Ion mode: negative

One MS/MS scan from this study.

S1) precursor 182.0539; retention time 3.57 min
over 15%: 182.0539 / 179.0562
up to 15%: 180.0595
Tentative composition C9H9O4-. What was isolated is the M+1 isotope of that ion.
